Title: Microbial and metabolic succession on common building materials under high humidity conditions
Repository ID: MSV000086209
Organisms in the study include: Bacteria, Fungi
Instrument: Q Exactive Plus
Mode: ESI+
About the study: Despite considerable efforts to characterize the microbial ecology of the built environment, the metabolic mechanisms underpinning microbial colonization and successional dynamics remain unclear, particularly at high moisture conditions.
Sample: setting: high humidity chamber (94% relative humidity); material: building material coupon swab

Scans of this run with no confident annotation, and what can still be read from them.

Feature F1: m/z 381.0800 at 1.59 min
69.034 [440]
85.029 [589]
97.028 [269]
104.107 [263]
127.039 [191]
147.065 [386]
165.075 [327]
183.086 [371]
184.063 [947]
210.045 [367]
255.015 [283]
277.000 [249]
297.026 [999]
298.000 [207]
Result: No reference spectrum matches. Formula candidates: C14H19N2NaO7P+, score 0.11. Fragments with one fitting formula: 97.028 C5H5O2+, 85.029 C4H5O2+, 69.034 C4H5O+.

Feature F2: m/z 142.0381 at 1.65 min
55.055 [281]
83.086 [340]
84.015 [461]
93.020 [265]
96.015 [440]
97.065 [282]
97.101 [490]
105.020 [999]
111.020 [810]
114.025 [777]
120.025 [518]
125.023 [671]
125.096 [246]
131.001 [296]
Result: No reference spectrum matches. No confident formula.

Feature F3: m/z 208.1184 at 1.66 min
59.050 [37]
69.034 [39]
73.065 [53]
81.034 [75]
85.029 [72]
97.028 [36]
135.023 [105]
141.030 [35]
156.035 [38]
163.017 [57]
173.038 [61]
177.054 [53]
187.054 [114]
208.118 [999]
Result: Best ion formula, uncertain: C8H18NO5+. This scan alone may not settle the call.

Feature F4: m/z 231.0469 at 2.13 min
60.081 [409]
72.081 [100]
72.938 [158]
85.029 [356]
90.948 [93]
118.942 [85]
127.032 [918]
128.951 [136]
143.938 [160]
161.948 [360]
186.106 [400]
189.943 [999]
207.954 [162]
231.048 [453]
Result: Best ion formula, uncertain: C7H12NaO7+. Another ion of the same compound would help confirm this. Much of the strong signal is not assigned to this ion.

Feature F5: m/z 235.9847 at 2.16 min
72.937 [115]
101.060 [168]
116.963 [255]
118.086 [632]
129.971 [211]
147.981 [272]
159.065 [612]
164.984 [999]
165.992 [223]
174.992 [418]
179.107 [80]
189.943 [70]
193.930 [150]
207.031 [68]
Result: Probably not a sample metabolite as such: iron adduct ion, FeC5H10NO6+. Estimated probability 0.64.

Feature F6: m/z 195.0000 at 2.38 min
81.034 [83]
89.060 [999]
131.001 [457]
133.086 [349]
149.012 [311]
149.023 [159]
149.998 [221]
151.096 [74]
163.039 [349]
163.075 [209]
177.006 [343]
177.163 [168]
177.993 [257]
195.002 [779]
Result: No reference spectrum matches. No confident formula.

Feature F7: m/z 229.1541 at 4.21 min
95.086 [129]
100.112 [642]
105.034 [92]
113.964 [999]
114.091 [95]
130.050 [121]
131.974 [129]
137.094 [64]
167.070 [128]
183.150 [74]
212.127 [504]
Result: Likely formula C11H20N2O3 ([M+H]+, ion C11H21N2O3+). Class: Carboxylic acids and derivatives. Estimated probability 0.94.
Ranked candidates for C11H20N2O3 [M+H]+: 2-amino-5-(cyclohexylamino)-5-oxopentanoic acid, NC(CCC(=O)NC1CCCCC1)C(=O)O 39%; C=CCCCCNC(=O)CCC(N)C(=O)O (in silico) 4%; other 57%

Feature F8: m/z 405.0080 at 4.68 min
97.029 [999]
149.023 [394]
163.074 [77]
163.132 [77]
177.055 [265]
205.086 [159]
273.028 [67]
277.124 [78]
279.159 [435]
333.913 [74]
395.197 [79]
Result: [M+H]+ of C9H14N2O12P2; best candidate, uncertain: Uridine 5'-diphosphate, O=c1ccn(C2OC(COP(=O)(O)OP(=O)(O)O)C(O)C2O)c(=O)[nH]1. Class: Pyrimidine nucleotides. Estimated probability 0.65.
Ranked candidates for C9H14N2O12P2 [M+H]+: Uridine 5'-diphosphate, O=c1ccn(C2OC(COP(=O)(O)OP(=O)(O)O)C(O)C2O)c(=O)[nH]1 65%; O=c1ccn(C2OC(COP(=O)(O)O)C(OP(=O)(O)O)C2O)c(=O)[nH]1 13%; O=c1cc(P(=O)(O)O)n(C2OC(COP(=O)(O)O)C(O)C2O)c(=O)[nH]1 4%; O=c1ccn(C2OC(COP(=O)(O)O)C(O)C2OP(=O)(O)O)c(=O)[nH]1 3%; other 15%

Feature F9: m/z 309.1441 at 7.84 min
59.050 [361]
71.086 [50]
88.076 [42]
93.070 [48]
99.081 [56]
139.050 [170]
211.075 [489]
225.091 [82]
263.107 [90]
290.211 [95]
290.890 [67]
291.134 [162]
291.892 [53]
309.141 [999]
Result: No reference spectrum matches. Formula candidates: C15H21N2O5+, score 0.89. Top candidate: [M+H]+ of C15H20N2O5. Mass differences fit H2O to 291.134. Fragments with one fitting formula: 139.050 C6H7N2O2+, 99.081 C6H11O+, 59.050 C3H7O+.

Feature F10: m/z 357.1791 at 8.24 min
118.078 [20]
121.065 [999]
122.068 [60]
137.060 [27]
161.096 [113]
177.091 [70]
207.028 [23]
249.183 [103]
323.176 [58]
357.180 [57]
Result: Likely formula C20H24N2O4 ([M+H]+, ion C20H25N2O4+). Estimated probability 0.70.

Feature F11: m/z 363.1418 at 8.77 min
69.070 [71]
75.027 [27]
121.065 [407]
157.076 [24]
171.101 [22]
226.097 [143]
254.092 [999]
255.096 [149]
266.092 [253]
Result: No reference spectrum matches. No confident formula. Fragments with one fitting formula: 121.065 C8H9O+, 69.070 C5H9+.

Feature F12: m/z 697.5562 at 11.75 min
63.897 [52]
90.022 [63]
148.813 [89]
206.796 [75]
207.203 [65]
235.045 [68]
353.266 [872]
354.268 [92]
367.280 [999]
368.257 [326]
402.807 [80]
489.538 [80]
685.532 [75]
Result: Best ion formula, uncertain: C36H77N2O10+. Another ion of the same compound would help confirm this. Estimated probability 0.52.

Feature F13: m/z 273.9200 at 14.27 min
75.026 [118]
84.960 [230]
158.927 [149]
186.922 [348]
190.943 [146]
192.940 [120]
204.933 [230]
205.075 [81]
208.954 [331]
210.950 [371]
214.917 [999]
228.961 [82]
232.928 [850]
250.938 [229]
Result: Reads as inorganic or metal-containing ion. Estimated probability 0.80.
